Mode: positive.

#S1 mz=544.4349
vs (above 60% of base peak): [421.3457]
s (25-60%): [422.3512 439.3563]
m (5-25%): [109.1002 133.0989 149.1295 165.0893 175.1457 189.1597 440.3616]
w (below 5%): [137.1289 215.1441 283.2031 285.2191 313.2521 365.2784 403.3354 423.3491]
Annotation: Ion C34H58NO4+, likely [M+NH4]+ of C34H54O4; structure open. Much of the strong signal is not assigned to this ion. Eluted at 498 s.

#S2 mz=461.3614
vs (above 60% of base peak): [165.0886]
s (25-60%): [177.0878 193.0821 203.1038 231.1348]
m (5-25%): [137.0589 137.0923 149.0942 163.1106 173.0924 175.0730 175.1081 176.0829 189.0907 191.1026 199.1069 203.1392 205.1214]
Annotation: No confident match or formula. Eluted at 499 s.

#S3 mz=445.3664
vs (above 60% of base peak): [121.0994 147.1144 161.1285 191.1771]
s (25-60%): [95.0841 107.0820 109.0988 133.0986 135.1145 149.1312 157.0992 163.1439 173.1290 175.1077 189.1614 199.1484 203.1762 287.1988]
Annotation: Ion C29H49O3+, likely [M+H]+ of C29H48O3; structure open. Much of the strong signal is not assigned to this ion. Eluted at 500 s.

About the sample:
Source: Atta texana
MS platform: maXis
Material: fungus garden
Method: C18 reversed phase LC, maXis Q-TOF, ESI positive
Extract: dichloromethane-methanol (2:1)
Setting: fungus garden layer A
Project: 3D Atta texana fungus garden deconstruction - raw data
Tags: Atta texana, Fungus-growing Atta texana
